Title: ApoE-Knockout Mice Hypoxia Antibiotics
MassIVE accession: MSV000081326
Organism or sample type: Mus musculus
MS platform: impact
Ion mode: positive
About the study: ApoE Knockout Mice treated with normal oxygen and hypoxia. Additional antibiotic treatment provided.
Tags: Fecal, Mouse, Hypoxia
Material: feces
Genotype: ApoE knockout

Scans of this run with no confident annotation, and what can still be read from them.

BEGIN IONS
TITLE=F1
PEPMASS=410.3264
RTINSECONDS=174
107.085 197 C8H11+
119.086 232 C9H11+
121.101 235 C9H13+
133.101 287 C10H13+
135.117 235 C10H15+
145.102 366 C11H13+
147.117 387 C11H15+
149.132 299 C11H17+
161.132 227 C12H17+
175.148 272 C13H19+
199.149 219 C15H19+
201.165 345 C15H21+
213.164 174 C16H21+
215.178 280 C16H23+
261.185 190
309.257 593 C23H33+
310.260 239
337.254 268
355.263 550
356.268 299
357.278 999 C24H37O2+ (loss of 2 H2O + NH3)
358.281 208
END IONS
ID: [M+NH4]+ of C24H40O4; probably Deoxycholic acid, CC(CCC(=O)O)C1CCC2C3CCC4CC(O)CCC4(C)C3CC(O)C12C or a near isomer. Likely class: Steroids and steroid derivatives.
Structure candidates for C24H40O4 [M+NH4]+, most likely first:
- Deoxycholic acid, CC(CCC(=O)O)C1CCC2C3CCC4CC(O)CCC4(C)C3CC(O)C12C 14%
- Hyodeoxycholic acid, CC(CCC(=O)O)C1CCC2C3CC(O)C4CC(O)CCC4(C)C3CCC12C 11%
- ChenoDeoxyCholic acid, CC(CCC(=O)O)C1CCC2C3C(O)CC4CC(O)CCC4(C)C3CCC12C 7%
- CC1CCC2(C)C(C1)CC(O)C1C3CCC(C(C)CCC(=O)O)C3C(O)CC12 6%
- CC(CCC(=O)O)C1CCC2C3CCC4CC(O)CCC4(C)C3C(O)CC12C 4%
- other 58%

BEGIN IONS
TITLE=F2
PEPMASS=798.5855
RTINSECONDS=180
309.259 228 C23H33+
310.261 62
325.252 103 C23H33O+
337.252 129 C24H33O+
353.247 66 C24H33O2+
355.263 467 C24H35O2+
356.266 153
371.258 453 C24H35O3+
372.262 176
373.273 902 C24H37O3+
374.276 178
389.269 367 C24H37O4+
390.271 131
391.284 870 C24H39O4+
392.286 190
406.295 86 C24H40NO4+
411.250 999
412.254 186
413.266 623
414.268 75
429.257 44 C33H33+
431.273 39
END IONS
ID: Composition C48H80NO8+; not identified further. Another ion of the same compound would help confirm this.

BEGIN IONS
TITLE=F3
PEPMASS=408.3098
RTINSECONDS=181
121.101 157 C9H13+
145.102 524 C11H13+
147.118 730 C11H15+
149.134 180 C11H17+
159.118 185 C12H15+
161.133 253 C12H17+
199.149 343 C15H19+
201.165 170 C15H21+
211.149 162 C16H19+
213.164 297 C16H21+
215.181 230 C16H23+
307.242 182 C23H31+
309.257 999 C23H33+ (loss of CH9NO4)
310.261 190
325.252 788 C23H33O+ (loss of CH9NO3)
326.256 230
335.235 184
337.251 349
353.247 258
355.261 712 C24H35O2+ (loss of 2 H2O + NH3)
371.258 411
373.276 178 C24H37O3+ (loss of H2O + NH3)
END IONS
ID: [M+NH4]+ of C24H38O4; probably 12-Ketolithocholic acid, CC(CCC(=O)O)C1CCC2C3CCC4CC(O)CCC4(C)C3CC(=O)C12C or a near isomer. Likely class: Steroids and steroid derivatives.
Structure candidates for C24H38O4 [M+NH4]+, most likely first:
- 12-Ketolithocholic acid, CC(CCC(=O)O)C1CCC2C3CCC4CC(O)CCC4(C)C3CC(=O)C12C 40%
- 7alpha-hydroxy-3-oxo-5beta-cholan-24-oate, CC(CCC(=O)O)C1CCC2C3C(O)CC4CC(=O)CCC4(C)C3CCC12C 8%
- 7beta-Hydroxy-12-oxo-5beta-cholan-24-oic Acid, CC(CCC(=O)O)C1CCC2C3C(O)CC4CCCCC4(C)C3CC(=O)C12C 5%
- CC(CCC(=O)O)C1CCC2C3CC(=O)C4CC(O)CCC4(C)C3CCC12C 3%
- other 44%

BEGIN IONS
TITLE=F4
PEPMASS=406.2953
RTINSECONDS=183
133.102 237 C10H13+
145.102 627 C11H13+
147.117 491 C11H15+
149.133 215 C11H17+
159.117 220 C12H15+
161.134 287 C12H17+
185.133 238 C14H17+
199.148 322 C15H19+
213.165 177 C16H21+
215.180 208 C16H23+
227.177 170
307.241 203 C23H31+ (loss of CH9NO4)
309.258 664 C23H33+ (loss of CH7NO4)
310.260 213
325.252 999 C23H33O+ (loss of CH7NO3)
326.257 224
335.237 178 C24H31O+ (loss of H9NO3)
337.251 241
353.248 341 C24H33O2+ (loss of 2 H2O + NH3)
355.262 877
356.266 210
371.259 516 C24H35O3+ (loss of H2O + NH3)
END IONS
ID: Likely formula C24H36O4 ([M+NH4]+, ion C24H40NO4+). Likely class: Steroids and steroid derivatives.
Structure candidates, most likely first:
- 3,12-Diketocholanic acid, CC(CCC(=O)O)C1CCC2C3CCC4CC(=O)CCC4(C)C3CC(=O)C12C as [M+NH4]+ 49%
- CC(CCC(N)=O)C1CCC2C3C(O)CC4CC(O)CCC4(C)C3CC(=O)C12C as [M+H]+ 4%
- 7,12-Dioxo-5beta-cholan-24-oic acid, CC(CCC(=O)O)C1CCC2C3C(=O)CC4CCCCC4(C)C3CC(=O)C12C as [M+NH4]+ 3%
- other 44%

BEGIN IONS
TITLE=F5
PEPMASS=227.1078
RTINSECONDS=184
91.054 165 C7H7+
103.053 132
115.056 235 C9H7+
121.030 123
121.066 228 C8H9O+
141.070 199 C11H9+ (loss of C4H6O2)
149.063 241
152.063 408
165.071 999 C13H9+ (loss of C2H6O2)
166.078 449
167.086 274 C13H11+ (loss of C2H4O2)
169.066 115 C12H9O+ (loss of C3H6O)
176.063 219
177.070 296 C14H9+ (loss of CH6O2)
178.078 312
183.082 123 C13H11O+ (loss of C2H4O)
194.074 554
195.080 252 C14H11O+ (loss of CH4O)
197.060 125 C13H9O2+ (loss of C2H6)
211.077 212 C14H11O2+ (loss of CH4)
212.085 337
227.108 112 C15H15O2+ (precursor)
END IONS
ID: [M+H]+ of C15H14O2; best candidate, uncertain: Pinosylvin methyl ether, COc1cc(O)cc(C=Cc2ccccc2)c1. Likely class: Stilbenes.
Structure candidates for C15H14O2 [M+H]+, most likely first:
- Pinosylvin methyl ether, COc1cc(O)cc(C=Cc2ccccc2)c1 62%
- 5-methoxy-2-[(E)-2-phenylethenyl]phenol, COc1ccc(C=Cc2ccccc2)c(O)c1 6%
- other 32%

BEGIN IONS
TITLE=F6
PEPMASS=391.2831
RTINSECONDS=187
95.086 263 C7H11+
107.085 274 C8H11+
119.084 215
121.100 212 C9H13+
133.101 217 C10H13+
145.103 434 C11H13+
147.117 454 C11H15+
159.119 205
161.099 284
161.134 440
173.133 293 C13H17+
175.150 260 C13H19+
181.124 196 C11H17O2+
187.152 267
193.121 233
197.133 233 C15H17+
199.150 334 C15H19+
213.168 200
215.181 258 C16H23+
275.199 279
325.251 314 C23H33O+ (loss of CH6O3)
357.278 999
END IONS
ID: Composition C24H39O4+; not identified further. Likely class: Steroids and steroid derivatives.

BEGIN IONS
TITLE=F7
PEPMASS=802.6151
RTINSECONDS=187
135.116 32
161.131 32
175.151 49
221.157 40
247.169 39
289.215 31
321.256 38
355.263 100 C24H35O2+
356.268 32
357.279 999 C24H37O2+
358.282 274
359.286 44
373.275 90 C24H37O3+
374.277 40
375.286 32
410.326 244 C24H44NO4+
411.253 89 C26H35O4+
411.330 65
412.255 49
413.265 92
415.280 86
437.193 46
END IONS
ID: [2M+NH4]+ of C24H40O4; probably Deoxycholic acid, CC(CCC(=O)O)C1CCC2C3CCC4CC(O)CCC4(C)C3CC(O)C12C or a near isomer. Likely class: Steroids and steroid derivatives. Another ion of the same compound would help confirm this.

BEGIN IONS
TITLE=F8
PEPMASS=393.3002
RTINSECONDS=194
95.085 151 C7H11+
105.071 133 C8H9+
107.085 253 C8H11+
109.101 126 C8H13+
119.086 155 C9H11+
121.101 176 C9H13+
133.102 182 C10H13+
135.118 292 C10H15+
145.102 147 C11H13+
147.118 352 C11H15+
149.134 238 C11H17+
161.132 281 C12H17+
163.148 172 C12H19+
175.149 257 C13H19+
189.164 164 C14H21+
195.140 152 C12H19O2+
215.181 363 C16H23+
221.151 158
247.170 275 C16H23O2+
275.200 215 C18H27O2+
357.279 999 C24H37O2+ (loss of 2 H2O)
358.282 177
END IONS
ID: Tentatively Deoxycholic acid, CC(CCC(=O)O)C1CCC2C3CCC4CC(O)CCC4(C)C3CC(O)C12C or a related isomer (C24H40O4, [M+H]+). Likely class: Steroids and steroid derivatives.
Structure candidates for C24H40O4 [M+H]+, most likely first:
- Deoxycholic acid, CC(CCC(=O)O)C1CCC2C3CCC4CC(O)CCC4(C)C3CC(O)C12C 37%
- Hyodeoxycholic acid, CC(CCC(=O)O)C1CCC2C3CC(O)C4CC(O)CCC4(C)C3CCC12C 11%
- ChenoDeoxyCholic acid, CC(CCC(=O)O)C1CCC2C3C(O)CC4CC(O)CCC4(C)C3CCC12C 11%
- CC(CCC(=O)O)C1CCC2C3CCC4CC(O)CCC4(C)C3C(O)CC12C 4%
- other 37%

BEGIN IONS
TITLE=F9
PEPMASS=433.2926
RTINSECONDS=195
95.087 86 C7H11+
109.101 109 C8H13+
121.104 81
135.116 143 C10H15+
149.133 107 C11H17+
161.131 74
163.146 75
173.133 64 C13H17+
195.136 96 C10H20NaO2+
222.159 66
262.188 79
301.214 69 C18H30NaO2+
357.279 295
358.286 77
395.228 95
413.239 126
414.236 68
415.283 999 C24H40NaO4+ (loss of H2O)
416.281 296
417.289 80
431.244 304
433.292 367 C24H42NaO5+ (precursor)
END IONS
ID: Best ion formula, uncertain: C24H42NaO5+.

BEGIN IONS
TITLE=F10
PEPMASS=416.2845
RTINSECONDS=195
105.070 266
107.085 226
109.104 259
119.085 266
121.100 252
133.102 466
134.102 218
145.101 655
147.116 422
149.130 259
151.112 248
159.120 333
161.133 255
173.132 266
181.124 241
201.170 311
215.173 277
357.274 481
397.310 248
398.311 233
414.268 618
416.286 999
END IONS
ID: Best ion formula, uncertain: C24H40NaO4+. The selected precursor is its M+1 isotope peak.

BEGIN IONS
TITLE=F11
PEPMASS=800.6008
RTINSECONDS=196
319.238 35
321.258 34
337.255 183 C24H33O+
338.257 60
339.268 66 C24H35O+
355.263 809 C24H35O2+
356.266 223
357.279 999 C24H37O2+
358.283 165
373.273 676 C24H37O3+
374.277 190
375.288 114 C24H39O3+
408.310 552 C24H42NO4+
409.313 175
410.322 72
413.266 277
414.270 38
END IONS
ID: Best ion formula, uncertain: C48H82NO8+.

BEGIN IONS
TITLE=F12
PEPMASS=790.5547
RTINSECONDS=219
86.096 34
104.107 459 C5H14NO+
146.983 98
184.072 165
185.078 31
313.275 31
459.248 900
460.250 260
461.250 31
518.321 999
519.324 272
520.326 63
END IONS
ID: Tentatively the lipid PC 34:2;O2 (C42H80NO10P, [M+H]+). This scan alone may not settle the call.

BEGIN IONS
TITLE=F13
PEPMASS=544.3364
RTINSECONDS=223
86.098 177
104.107 321 C5H14NO+
109.104 139
110.070 110
111.118 115 C8H15+
113.061 112 C6H9O2+
143.115 110
146.981 897
148.128 115
164.994 131 C2H7NaO5P+
184.075 638
185.080 147
186.077 126
255.219 112
339.284 262
341.300 155
485.158 134
485.261 999 C23H43NaO7P+ (loss of C3H9N)
486.259 292 C22H42NNaO7P+ (loss of C4H10)
487.204 118
499.237 112
544.332 351
END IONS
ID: Best ion formula, uncertain: C26H52NNaO7P+. Likely class: Glycerophospholipids.

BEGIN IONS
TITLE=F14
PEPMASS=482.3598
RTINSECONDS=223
91.056 87
101.059 89 C5H9O2+
104.107 559 C5H14NO+
105.112 144
125.001 111 C2H6O4P+
149.097 351 C10H13O+
155.016 111
161.132 115 C12H17+
177.133 91
181.021 109
184.046 87
184.074 999 C5H15NO4P+
185.079 122
185.128 122
197.111 91
208.940 87
209.093 98 C8H18O4P+
243.108 87
255.206 84
313.272 104
339.289 291 C21H39O3+
340.301 135
END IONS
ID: Likely the lipid LPC O-16:0 (C24H52NO6P, [M+H]+). This scan alone may not settle the call.

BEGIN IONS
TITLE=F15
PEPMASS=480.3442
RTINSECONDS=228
81.069 112 C6H9+
86.096 179 C5H12N+
95.084 217
104.106 833 C5H14NO+
124.999 338 C2H6O4P+
126.019 155 C5H4NO3+
133.099 137
143.082 107
149.100 177
159.118 141 C12H15+
165.091 672 C10H13O2+
166.064 116 C5H13NO3P+
181.025 435
182.025 116
184.076 999
185.079 186
203.108 112 C13H15O2+
205.124 320 C13H17O2+
240.101 276
308.294 116 C20H38NO+
339.292 148 C21H39O3+
480.340 490
END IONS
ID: Composition C24H51NO6P+; not identified further. Likely class: Glycerophospholipids.

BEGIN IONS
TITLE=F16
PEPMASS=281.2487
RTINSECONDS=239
81.066 392
91.054 645 C7H7+
93.070 370 C7H9+
95.086 999 C7H11+
96.089 338
97.064 261 C6H9O+
97.102 496 C7H13+
105.070 599 C8H9+
107.086 554 C8H11+
109.100 804 C8H13+
119.086 519 C9H11+
120.089 301
121.101 503 C9H13+
123.080 477 C8H11O+
133.102 975 C10H13+
135.115 306
145.106 269
147.117 562 C11H15+
149.133 519 C11H17+
161.134 474
163.148 314 C12H19+
175.148 261
END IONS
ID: Best ion formula, uncertain: C18H33O2+. This scan alone may not settle the call.

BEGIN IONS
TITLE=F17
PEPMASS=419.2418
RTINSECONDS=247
95.087 136 C7H11+
105.070 190 C8H9+
119.083 185
121.100 157
123.118 180 C9H15+
133.099 145
147.116 215 C11H15+
149.131 156
161.098 115 C11H13O+
161.135 241
169.086 188 C9H13O3+
173.131 155
177.059 131
195.101 143 C11H15O3+
197.081 999 C10H13O4+
198.084 144
205.087 148 C12H13O3+
215.184 165
219.100 133 C13H15O3+
223.098 116 C12H15O4+
235.094 116
399.323 190
END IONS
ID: Composition C24H35O6+; not identified further. This scan alone may not settle the call.

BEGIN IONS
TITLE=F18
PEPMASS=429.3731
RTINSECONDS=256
81.990 80
85.027 91
87.028 95
108.088 67
113.101 82
117.073 67
121.100 71
129.053 63
147.117 111 C11H15+
149.097 999 C10H13O+
149.133 59 C11H17+
150.060 74
150.100 124
163.113 61 C11H15O+
203.183 61
204.138 67
207.073 63
216.058 72
231.213 63 C17H27+
241.209 67
295.205 72
325.212 71
END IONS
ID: Best ion formula, uncertain: C29H49O2+.

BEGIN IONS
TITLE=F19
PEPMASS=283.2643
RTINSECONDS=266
79.054 200 C6H7+
81.071 177 C6H9+
91.056 296 C7H7+
93.070 935 C7H9+
94.074 122
95.085 791 C7H11+
97.065 402 C6H9O+
97.101 275 C7H13+
107.085 999 C8H11+
108.089 112
109.102 372 C8H13+
111.080 227 C7H11O+
111.118 214 C8H15+
121.101 544 C9H13+
125.096 282 C8H13O+
135.118 702 C10H15+
139.112 244 C9H15O+
149.133 401 C11H17+
153.128 127 C10H17O+
163.148 241
177.166 126
247.242 114 C18H31+ (loss of 2 H2O)
END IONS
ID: Likely formula C18H34O2 ([M+H]+, ion C18H35O2+). Likely class: Fatty Acyls.

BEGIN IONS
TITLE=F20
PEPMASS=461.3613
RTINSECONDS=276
81.073 60
95.090 55
103.055 57 C8H7+
109.102 68 C8H13+
123.120 51
137.099 110
146.087 53
149.095 119 C10H13O+
159.117 77 C12H15+
161.135 62
165.092 999 C10H13O2+
166.095 141
177.089 112
178.852 53
187.116 54
191.108 150 C12H15O2+
205.122 156 C13H17O2+
215.146 55
217.117 51
219.097 51
219.136 53
301.213 53
END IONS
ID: Likely formula C29H48O4 ([M+H]+, ion C29H49O4+). Likely class: Prenol lipids.
Structure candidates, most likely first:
- 13'-carboxy-alpha-tocopherol, Cc1c(C)c2c(c(C)c1O)CCC(C)(CCCC(C)CCCC(C)CCCC(C)C(=O)O)O2 as [M+H]+ 34%
- Cc1c(C)c2c(c(C)c1O)CCC(C)(CCCC(C)CCCC(C)(O)CCC(O)C(C)(C)O)O2 as [M+H-H2O]+ 5%
- other 61%

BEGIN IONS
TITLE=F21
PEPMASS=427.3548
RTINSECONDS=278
81.070 94 C6H9+
85.099 102
91.053 89 C7H7+
120.078 86
125.063 86
135.118 86 C10H15+
138.100 83
145.111 102
147.114 111
149.092 149
150.102 89
162.095 97
165.062 116
165.092 999 C10H13O2+
166.082 89
205.090 91
205.125 158
226.865 94
234.166 100
255.092 94
408.319 83
427.358 122 C29H47O2+ (precursor)
END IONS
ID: Best ion formula, uncertain: C29H47O2+.

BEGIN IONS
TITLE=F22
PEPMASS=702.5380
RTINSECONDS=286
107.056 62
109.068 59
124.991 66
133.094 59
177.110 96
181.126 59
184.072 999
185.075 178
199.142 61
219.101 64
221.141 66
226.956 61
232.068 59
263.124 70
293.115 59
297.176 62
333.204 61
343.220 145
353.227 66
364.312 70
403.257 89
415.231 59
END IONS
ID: Best ion formula, uncertain: C39H77NO7P+. This scan alone may not settle the call.
